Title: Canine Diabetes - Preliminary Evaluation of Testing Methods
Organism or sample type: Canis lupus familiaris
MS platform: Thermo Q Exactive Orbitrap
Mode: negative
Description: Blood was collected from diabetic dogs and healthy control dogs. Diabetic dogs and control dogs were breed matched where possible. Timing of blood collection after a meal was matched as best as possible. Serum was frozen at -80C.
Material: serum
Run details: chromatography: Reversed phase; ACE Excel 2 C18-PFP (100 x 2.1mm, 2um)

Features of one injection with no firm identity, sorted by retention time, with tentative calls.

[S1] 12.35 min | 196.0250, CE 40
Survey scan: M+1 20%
57.968|0.06
83.040|0.07
92.929|0.07
93.929|0.07
94.932|0.07
94.975|0.07
125.025|0.10 = C6H5O3- loss of C2HNO2
129.963|0.07
135.009|0.59
153.019|0.10 = C7H5O4- loss of HNCO
181.002|1.00
196.025|0.11 = C8H6NO5- precursor
Call: Tentatively 5-Nitrovanillin, COc1cc(C=O)cc([N+](=O)[O-])c1O or a related isomer (C8H7NO5, [M-H]-).
Chance of each structure for C8H7NO5 [M-H]-: 5-Nitrovanillin, COc1cc(C=O)cc([N+](=O)[O-])c1O 43% | other 57%

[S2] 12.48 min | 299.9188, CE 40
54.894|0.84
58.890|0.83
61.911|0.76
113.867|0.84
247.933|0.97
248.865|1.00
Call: Reads as inorganic or metal-containing ion.

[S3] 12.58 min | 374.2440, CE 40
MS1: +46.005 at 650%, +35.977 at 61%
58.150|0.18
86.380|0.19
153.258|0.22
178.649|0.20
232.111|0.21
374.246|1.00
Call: Tentative composition C21H32N3O3-. This ion alone may not settle the call.

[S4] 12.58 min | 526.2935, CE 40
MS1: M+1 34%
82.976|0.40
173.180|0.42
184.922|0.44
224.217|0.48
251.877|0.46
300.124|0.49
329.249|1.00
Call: A weak lead: LPE 22:5, C27H46NO7P, [M-H]-.

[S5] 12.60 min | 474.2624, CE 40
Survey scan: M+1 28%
52.984|0.19
78.959|0.34 = O3P-
277.218|1.00 = C18H29O2- loss of C5H12NO5P
390.376|0.19
474.262|0.23 = C23H41NO7P- precursor
Call: Likely the lipid LPE 18:3 (C23H42NO7P, [M-H]-).

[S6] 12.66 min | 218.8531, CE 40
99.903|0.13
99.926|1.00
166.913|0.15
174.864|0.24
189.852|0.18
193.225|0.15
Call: Reads as inorganic or metal-containing ion.

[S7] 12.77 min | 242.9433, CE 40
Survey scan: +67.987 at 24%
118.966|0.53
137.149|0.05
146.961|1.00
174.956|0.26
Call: Reads as inorganic or metal-containing ion. This scan alone may not settle the call.

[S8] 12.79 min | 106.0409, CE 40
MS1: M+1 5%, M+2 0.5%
64.015|0.01
64.019|0.11 = C4H2N- loss of CH2N2
65.014|0.17 = C3HN2- loss of C2H3N
72.877|0.01
92.088|0.02
94.009|0.01
106.041|1.00 = C5H4N3- precursor
Call: C5H4N3-; most likely C5H5N3 as [M-H]-. No structure assigned. This scan alone may not settle the call.

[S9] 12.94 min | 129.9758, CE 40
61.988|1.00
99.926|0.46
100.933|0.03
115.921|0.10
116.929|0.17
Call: Reads as inorganic or metal-containing ion. This scan alone may not settle the call. The spectrum may be mixed.

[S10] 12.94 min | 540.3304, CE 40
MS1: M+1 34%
78.959|0.23 = O3P-
255.234|1.00 = C16H31O2-
293.684|0.14
480.304|0.15
489.730|0.12
Call: Likely the lipid LPC 16:0 (C24H50NO7P, [M+HCOO]-).

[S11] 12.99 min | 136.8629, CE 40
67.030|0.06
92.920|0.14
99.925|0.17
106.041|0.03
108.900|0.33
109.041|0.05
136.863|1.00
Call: Reads as inorganic or metal-containing ion. The spectrum may be mixed.

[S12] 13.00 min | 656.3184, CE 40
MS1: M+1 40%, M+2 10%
66.913|0.03
112.986|1.00 = C2H2NaO4-
411.955|0.03
462.010|0.03
468.735|0.03
Call: Tentative composition C30H52NNaO11P-. This ion alone may not settle the call.

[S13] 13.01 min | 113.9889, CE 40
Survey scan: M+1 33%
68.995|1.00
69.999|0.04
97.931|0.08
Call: [M-H]- of C2HF3O2, probably Trifluoroacetic acid, O=C(O)C(F)(F)F. Class: Carboxylic acids and derivatives. The selected precursor is its M+1 isotope peak.

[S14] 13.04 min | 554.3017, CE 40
81.963|0.19
265.283|0.19
279.233|1.00 = C18H31O2-
354.821|0.20
364.435|0.20
449.741|0.19
Call: A weak lead: LPC 18:2, C26H50NO7P, [M+Cl]-. This scan alone may not settle the call.

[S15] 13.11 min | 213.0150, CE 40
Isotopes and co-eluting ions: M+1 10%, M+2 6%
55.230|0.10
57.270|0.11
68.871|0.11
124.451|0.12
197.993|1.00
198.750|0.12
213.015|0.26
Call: C7H5N2O6-; most likely C7H6N2O6 as [M-H]-. No structure assigned. This scan alone may not settle the call.
Chance of each structure for C7H6N2O6 [M-H]-: 2-Methoxy-4,6-dinitrophenol, COc1cc([N+](=O)[O-])cc([N+](=O)[O-])c1O 9% | COc1cc([N+](=O)[O-])c(O)cc1[N+](=O)[O-] (in silico) 6% | 3,5-dinitroguaiacol, COc1c(O)cc([N+](=O)[O-])cc1[N+](=O)[O-] 4% | other 81%

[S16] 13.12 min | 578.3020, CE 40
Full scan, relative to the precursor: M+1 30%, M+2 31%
59.013|0.06 = C2H3O2-
78.959|1.00
106.131|0.04
152.996|0.09
168.044|0.08
183.778|0.04
224.069|0.22
242.080|0.05
303.233|1.00 = C20H31O2-
380.250|0.05
528.309|0.97
Call: A weak lead: LPC 20:4, C28H50NO7P, [M+Cl]-.
